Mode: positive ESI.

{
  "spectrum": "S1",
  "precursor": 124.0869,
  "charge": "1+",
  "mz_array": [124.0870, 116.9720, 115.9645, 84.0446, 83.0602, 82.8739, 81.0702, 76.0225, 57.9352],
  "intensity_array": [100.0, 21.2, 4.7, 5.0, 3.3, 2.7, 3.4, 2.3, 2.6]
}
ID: Reads as inorganic or metal-containing ion. RT = 10.0 min

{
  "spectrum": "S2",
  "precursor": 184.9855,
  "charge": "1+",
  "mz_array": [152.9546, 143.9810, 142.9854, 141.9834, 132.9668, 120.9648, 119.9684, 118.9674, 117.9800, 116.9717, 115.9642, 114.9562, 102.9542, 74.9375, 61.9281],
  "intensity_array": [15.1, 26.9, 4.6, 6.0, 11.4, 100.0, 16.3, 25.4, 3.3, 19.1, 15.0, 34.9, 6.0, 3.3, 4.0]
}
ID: Reads as inorganic or metal-containing ion. RT = 9.7 min

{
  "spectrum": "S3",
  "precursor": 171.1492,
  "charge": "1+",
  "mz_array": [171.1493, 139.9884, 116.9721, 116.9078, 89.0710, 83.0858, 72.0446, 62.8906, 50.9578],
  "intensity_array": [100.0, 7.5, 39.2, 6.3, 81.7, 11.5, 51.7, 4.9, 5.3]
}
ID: Tentatively 3-Cyclohexyl-1,1-dimethylurea, CN(C)C(=O)NC1CCCCC1 (C9H18N2O, [M+H]+). RT = 9.9 min.
Ranked candidates for C9H18N2O [M+H]+: 3-Cyclohexyl-1,1-dimethylurea, CN(C)C(=O)NC1CCCCC1 57% | not listed 43%
Peak formulas, by exact mass: 72.0446: C3H6NO+ (loss of C6H13N) | 83.0858: C6H11+ (loss of C3H8N2O) | 89.0710: C3H9N2O+ (loss of C6H10) | 171.1493: C9H19N2O+ precursor

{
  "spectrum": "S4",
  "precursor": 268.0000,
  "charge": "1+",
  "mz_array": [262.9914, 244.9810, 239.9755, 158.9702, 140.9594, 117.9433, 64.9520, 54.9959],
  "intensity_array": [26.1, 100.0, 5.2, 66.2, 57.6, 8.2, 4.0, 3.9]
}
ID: Reads as inorganic or metal-containing ion. RT = 9.9 min

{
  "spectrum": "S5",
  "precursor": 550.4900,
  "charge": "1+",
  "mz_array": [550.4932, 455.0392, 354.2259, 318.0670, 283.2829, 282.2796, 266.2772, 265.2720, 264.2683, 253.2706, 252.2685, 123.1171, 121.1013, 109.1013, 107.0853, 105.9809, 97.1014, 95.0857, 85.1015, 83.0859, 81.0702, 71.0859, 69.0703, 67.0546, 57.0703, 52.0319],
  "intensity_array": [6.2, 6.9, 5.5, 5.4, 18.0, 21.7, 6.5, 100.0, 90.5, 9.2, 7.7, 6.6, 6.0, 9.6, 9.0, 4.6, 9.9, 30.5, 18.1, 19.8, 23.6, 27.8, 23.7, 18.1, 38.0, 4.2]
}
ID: Tentative composition C35H65O4+. What was isolated is the M+1 isotope of that ion. RT = 10.0 min

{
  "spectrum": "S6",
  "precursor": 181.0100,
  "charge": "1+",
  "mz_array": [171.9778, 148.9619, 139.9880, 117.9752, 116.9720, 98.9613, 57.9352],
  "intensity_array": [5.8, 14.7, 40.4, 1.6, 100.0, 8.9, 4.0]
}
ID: Reads as inorganic or metal-containing ion. RT = 10.1 min

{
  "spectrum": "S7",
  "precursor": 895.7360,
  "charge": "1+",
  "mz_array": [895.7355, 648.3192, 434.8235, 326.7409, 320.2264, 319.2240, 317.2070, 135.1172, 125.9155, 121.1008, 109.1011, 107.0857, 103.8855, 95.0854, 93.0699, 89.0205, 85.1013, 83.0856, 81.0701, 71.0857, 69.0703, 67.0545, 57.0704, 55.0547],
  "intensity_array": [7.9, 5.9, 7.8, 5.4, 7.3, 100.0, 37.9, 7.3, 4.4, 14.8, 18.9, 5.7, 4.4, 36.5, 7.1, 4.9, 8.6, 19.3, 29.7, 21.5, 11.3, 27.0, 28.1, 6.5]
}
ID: Tentative composition C55H100NaO7+. RT = 10.1 min.
Peak formulas, by exact mass: 55.0547: C4H7+ | 57.0704: C4H9+ | 67.0545: C5H7+ | 69.0703: C5H9+ | 71.0857: C5H11+ | 81.0701: C6H9+ | 83.0856: C6H11+ | 85.1013: C6H13+ | 93.0699: C7H9+ | 95.0854: C7H11+ | 107.0857: C8H11+ | 109.1011: C8H13+ | 121.1008: C9H13+ | 135.1172: C10H15+ | 319.2240: C18H32NaO3+ | 895.7355: C55H100NaO7+ precursor

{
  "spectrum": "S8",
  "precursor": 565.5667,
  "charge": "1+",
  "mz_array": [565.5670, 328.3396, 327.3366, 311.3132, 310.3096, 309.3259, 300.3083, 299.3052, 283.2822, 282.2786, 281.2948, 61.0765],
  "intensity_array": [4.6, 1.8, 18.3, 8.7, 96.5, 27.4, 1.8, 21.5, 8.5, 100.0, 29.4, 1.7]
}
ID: [M+H]+ of C36H72N2O2; probably N-[2-(hexadecanoylamino)ethyl]octadecanamide, CCCCCCCCCCCCCCCCCC(=O)NCCNC(=O)CCCCCCCCCCCCCCC or a near isomer. Likely class: Fatty Acyls. RT = 9.7 min.
Ranked candidates for C36H72N2O2 [M+H]+: N-[2-(hexadecanoylamino)ethyl]octadecanamide, CCCCCCCCCCCCCCCCCC(=O)NCCNC(=O)CCCCCCCCCCCCCCC 73% | not listed 27%
Peak formulas, by exact mass: 281.2948: C18H37N2+ | 282.2786: C18H36NO+ | 299.3052: C18H39N2O+ | 309.3259: C20H41N2+ | 310.3096: C20H40NO+ | 327.3366: C20H43N2O+ | 565.5670: C36H73N2O2+ precursor

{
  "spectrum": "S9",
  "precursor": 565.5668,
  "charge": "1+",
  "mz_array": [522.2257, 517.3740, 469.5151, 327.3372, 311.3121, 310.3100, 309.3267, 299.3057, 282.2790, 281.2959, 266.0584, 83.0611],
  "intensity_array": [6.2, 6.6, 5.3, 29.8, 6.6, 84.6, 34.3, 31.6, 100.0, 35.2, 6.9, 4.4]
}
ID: [M+H]+ of C36H72N2O2; probably N-[2-(hexadecanoylamino)ethyl]octadecanamide, CCCCCCCCCCCCCCCCCC(=O)NCCNC(=O)CCCCCCCCCCCCCCC or a near isomer. RT = 10.2 min.
Ranked candidates for C36H72N2O2 [M+H]+: N-[2-(hexadecanoylamino)ethyl]octadecanamide, CCCCCCCCCCCCCCCCCC(=O)NCCNC(=O)CCCCCCCCCCCCCCC 73% | not listed 27%
Peak formulas, by exact mass: 83.0611: C4H7N2+ | 281.2959: C18H37N2+ | 282.2790: C18H36NO+ | 299.3057: C18H39N2O+ | 309.3267: C20H41N2+ | 310.3100: C20H40NO+ | 327.3372: C20H43N2O+

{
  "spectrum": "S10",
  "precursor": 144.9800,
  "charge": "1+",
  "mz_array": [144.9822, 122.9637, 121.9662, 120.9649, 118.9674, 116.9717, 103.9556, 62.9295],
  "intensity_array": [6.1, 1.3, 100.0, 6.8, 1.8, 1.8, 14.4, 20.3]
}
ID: Reads as inorganic or metal-containing ion. RT = 9.8 min

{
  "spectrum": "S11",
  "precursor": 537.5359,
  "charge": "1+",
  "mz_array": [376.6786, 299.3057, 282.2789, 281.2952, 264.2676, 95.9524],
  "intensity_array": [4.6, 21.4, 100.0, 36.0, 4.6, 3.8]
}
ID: [M+H]+ of C34H68N2O2; probably N-[2-(hexadecanoylamino)ethyl]hexadecanamide, CCCCCCCCCCCCCCCC(=O)NCCNC(=O)CCCCCCCCCCCCCCC or a near isomer. Likely class: Fatty Acyls. RT = 10.0 min.
Ranked candidates for C34H68N2O2 [M+H]+: N-[2-(hexadecanoylamino)ethyl]hexadecanamide, CCCCCCCCCCCCCCCC(=O)NCCNC(=O)CCCCCCCCCCCCCCC 72% | 2-hexyl-N-[2-(2-hexyldecanoylamino)ethyl]decanamide, CCCCCCCCC(CCCCCC)C(=O)NCCNC(=O)C(CCCCCC)CCCCCCCC 4% | not listed 24%
Peak formulas, by exact mass: 281.2952: C18H37N2+ | 282.2789: C18H36NO+ | 299.3057: C18H39N2O+

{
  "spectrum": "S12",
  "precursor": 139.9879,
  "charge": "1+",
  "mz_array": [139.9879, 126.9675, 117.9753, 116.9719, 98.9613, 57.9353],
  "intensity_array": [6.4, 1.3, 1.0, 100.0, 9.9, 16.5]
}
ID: Reads as inorganic or metal-containing ion. RT = 9.7 min

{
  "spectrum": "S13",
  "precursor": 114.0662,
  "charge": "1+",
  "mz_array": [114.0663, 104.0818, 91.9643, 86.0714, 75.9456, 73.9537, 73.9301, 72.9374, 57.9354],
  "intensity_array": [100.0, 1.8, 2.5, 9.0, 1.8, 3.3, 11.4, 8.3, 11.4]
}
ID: Tentative composition C4H8N3O+. RT = 9.8 min

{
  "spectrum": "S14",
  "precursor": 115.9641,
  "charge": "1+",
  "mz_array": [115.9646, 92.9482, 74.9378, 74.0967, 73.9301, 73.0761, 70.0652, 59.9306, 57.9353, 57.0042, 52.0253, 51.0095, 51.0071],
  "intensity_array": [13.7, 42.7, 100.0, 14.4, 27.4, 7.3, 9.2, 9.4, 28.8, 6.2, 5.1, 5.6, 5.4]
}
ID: Reads as inorganic or metal-containing ion. RT = 10.2 min

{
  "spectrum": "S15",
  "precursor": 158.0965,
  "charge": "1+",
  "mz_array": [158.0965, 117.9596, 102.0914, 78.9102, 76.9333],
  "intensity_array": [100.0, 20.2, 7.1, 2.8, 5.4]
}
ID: Reads as inorganic or metal-containing ion. A better scan would help confirm this. RT = 10.2 min

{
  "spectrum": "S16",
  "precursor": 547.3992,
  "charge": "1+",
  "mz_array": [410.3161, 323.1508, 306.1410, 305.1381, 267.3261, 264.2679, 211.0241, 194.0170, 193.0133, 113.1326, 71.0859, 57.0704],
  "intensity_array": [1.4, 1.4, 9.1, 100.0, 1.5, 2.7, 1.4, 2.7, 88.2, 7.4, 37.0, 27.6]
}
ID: Likely formula C33H54O6 ([M+H]+, ion C33H55O6+). RT = 10.1 min.
Ranked candidates for C33H54O6 [M+H]+: Tris(2-ethylhexyl)trimellitate, CCCCC(CC)COC(=O)c1ccc(C(=O)OCC(CC)CCCC)c(C(=O)OCC(CC)CCCC)c1 30% | tris(6-methylheptyl) benzene-1,2,4-tricarboxylate, CC(C)CCCCCOC(=O)c1ccc(C(=O)OCCCCCC(C)C)c(C(=O)OCCCCCC(C)C)c1 12% | trioctyl benzene-1,2,4-tricarboxylate, CCCCCCCCOC(=O)c1ccc(C(=O)OCCCCCCCC)c(C(=O)OCCCCCCCC)c1 11% | tris(2-ethylhexyl) benzene-1,2,3-tricarboxylate, CCCCC(CC)COC(=O)c1cccc(C(=O)OCC(CC)CCCC)c1C(=O)OCC(CC)CCCC 4% | tris(6-methylheptyl) benzene-1,2,3-tricarboxylate, CC(C)CCCCCOC(=O)c1cccc(C(=O)OCCCCCC(C)C)c1C(=O)OCCCCCC(C)C 4% | not listed 39%
Peak formulas, by exact mass: 57.0704: C4H9+ | 71.0859: C5H11+ | 113.1326: C8H17+ | 193.0133: C9H5O5+ | 305.1381: C17H21O5+

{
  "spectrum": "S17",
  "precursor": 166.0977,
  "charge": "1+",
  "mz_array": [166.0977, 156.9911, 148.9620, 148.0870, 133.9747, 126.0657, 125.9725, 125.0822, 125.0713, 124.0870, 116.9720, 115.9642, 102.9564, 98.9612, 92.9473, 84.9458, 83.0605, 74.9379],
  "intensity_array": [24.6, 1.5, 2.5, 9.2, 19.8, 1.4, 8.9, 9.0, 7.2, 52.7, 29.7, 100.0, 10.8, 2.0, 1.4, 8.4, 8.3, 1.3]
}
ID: Composition C8H12N3O+; not identified further. A better scan would help confirm this. Much of the strong signal is not assigned to this ion. RT = 10.2 min

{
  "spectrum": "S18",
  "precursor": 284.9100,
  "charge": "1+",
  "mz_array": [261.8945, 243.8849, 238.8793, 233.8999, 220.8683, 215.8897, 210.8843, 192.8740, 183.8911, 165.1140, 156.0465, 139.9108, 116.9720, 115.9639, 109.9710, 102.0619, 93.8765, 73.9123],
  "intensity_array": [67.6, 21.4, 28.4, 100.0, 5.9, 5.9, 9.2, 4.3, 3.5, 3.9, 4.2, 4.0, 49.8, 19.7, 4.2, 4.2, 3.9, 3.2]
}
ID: Reads as inorganic or metal-containing ion. RT = 9.7 min

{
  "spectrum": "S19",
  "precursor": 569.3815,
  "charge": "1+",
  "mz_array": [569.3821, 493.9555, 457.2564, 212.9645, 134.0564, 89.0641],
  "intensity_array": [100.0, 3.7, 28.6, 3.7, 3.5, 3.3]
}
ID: Likely formula C33H54O6 ([M+Na]+, ion C33H54NaO6+). RT = 10.1 min.
Ranked candidates for C33H54O6 [M+Na]+: Tris(2-ethylhexyl)trimellitate, CCCCC(CC)COC(=O)c1ccc(C(=O)OCC(CC)CCCC)c(C(=O)OCC(CC)CCCC)c1 46% | trioctyl benzene-1,2,4-tricarboxylate, CCCCCCCCOC(=O)c1ccc(C(=O)OCCCCCCCC)c(C(=O)OCCCCCCCC)c1 12% | trioctan-2-yl benzene-1,2,4-tricarboxylate, CCCCCCC(C)OC(=O)c1ccc(C(=O)OC(C)CCCCCC)c(C(=O)OC(C)CCCCCC)c1 10% | tris(6-methylheptyl) benzene-1,2,4-tricarboxylate, CC(C)CCCCCOC(=O)c1ccc(C(=O)OCCCCCC(C)C)c(C(=O)OCCCCCC(C)C)c1 6% | trioctan-3-yl benzene-1,2,4-tricarboxylate, CCCCCC(CC)OC(=O)c1ccc(C(=O)OC(CC)CCCCC)c(C(=O)OC(CC)CCCCC)c1 5% | not listed 21%
Peak formulas, by exact mass: 457.2564: C25H38NaO6+ (loss of C8H16) | 569.3821: C33H54NaO6+ precursor

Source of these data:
Source: Mus musculus
Mass spectrometer: Q Exactive
Preparation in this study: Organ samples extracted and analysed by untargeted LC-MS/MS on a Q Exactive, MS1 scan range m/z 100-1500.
Material: brain
Sex: female
Title: ABX 3D Mouse Plates 22-28
MassIVE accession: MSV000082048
